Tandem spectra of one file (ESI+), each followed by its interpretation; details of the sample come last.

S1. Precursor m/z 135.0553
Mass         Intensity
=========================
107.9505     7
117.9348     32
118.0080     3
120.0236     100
Ion formula probably C7H7N2O+. Much of the strong signal is not assigned to this ion. RT 492 s.

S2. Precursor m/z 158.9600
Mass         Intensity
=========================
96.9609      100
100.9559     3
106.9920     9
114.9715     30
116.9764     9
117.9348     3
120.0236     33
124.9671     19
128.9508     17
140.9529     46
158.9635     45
Likely inorganic or metal-containing ion. RT 614 s.

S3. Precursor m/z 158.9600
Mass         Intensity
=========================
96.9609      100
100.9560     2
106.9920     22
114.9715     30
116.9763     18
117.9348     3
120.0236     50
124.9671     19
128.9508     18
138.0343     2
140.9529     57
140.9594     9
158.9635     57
Likely inorganic or metal-containing ion. RT 649 s.

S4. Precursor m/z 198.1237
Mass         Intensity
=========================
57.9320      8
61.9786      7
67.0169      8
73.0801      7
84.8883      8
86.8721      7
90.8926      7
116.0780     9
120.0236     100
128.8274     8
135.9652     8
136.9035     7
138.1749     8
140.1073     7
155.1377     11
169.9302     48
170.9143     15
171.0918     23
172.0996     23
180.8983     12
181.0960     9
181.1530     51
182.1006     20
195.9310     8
Composition C9H16N3O2+; not identified further. A better scan would help confirm this. Much of the strong signal is not assigned to this ion. RT 745 s.

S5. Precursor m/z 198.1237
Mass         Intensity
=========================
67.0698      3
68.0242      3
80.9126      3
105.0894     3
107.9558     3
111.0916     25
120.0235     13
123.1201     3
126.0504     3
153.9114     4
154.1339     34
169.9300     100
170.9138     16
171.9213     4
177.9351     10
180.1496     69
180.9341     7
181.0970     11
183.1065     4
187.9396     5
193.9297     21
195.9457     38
Ion formula probably C9H16N3O2+. Much of the strong signal is not assigned to this ion. RT 762 s.

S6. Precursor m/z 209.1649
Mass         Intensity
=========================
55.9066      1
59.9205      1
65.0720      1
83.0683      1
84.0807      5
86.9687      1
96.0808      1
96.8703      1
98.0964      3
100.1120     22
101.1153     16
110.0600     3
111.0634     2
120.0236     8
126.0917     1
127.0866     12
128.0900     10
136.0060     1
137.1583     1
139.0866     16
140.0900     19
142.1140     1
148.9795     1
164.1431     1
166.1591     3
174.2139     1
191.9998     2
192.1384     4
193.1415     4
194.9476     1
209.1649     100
Ion formula probably C12H21N2O+. RT 839 s.
Peaks: 209.1649 = precursor; 192.1384 = C12H18NO+ (NH3 lost); 166.1591 = C11H20N+ (HNCO lost); 164.1431 = C11H18N+ (CH3NO lost); 139.0866 = C7H11N2O+ (C5H10 lost); 127.0866 = C6H11N2O+ (C6H10 lost); 126.0917 = C7H12NO+ (C5H9N lost); 110.0600 = C6H8NO+ (C6H13N lost); 100.1120 = C6H14N+; 98.0964 = C6H12N+; 96.0808 = C6H10N+; 84.0807 = C5H10N+

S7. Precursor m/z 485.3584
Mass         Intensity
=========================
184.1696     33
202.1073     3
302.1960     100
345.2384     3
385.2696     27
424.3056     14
Ranked ion formulas (unconfirmed): C26H49N2O6+ (score 0.51, explains 100%). If C26H49N2O6+: main product ions: 424.3056 C24H42NO5+, 385.2696 C20H37N2O5+, 302.1960 C15H28NO5+, 184.1696 C11H22NO+. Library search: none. RT 866 s.

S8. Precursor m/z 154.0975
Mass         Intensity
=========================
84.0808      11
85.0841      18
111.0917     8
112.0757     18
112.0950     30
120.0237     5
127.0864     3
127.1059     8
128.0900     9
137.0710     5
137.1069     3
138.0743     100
Ion formula probably C7H12N3O+. Much of the strong signal is not assigned to this ion. RT 1029 s.

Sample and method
Source given for the study: environmental samples
Instrument: LTQ Orbitrap Velos Pro
Sample metadata: material: stream water; time: day 28; setting: Alex Branch stream; treatment: DBNPA biocide; health: hydraulic fracturing impacted; microcosm type: biotic
Project: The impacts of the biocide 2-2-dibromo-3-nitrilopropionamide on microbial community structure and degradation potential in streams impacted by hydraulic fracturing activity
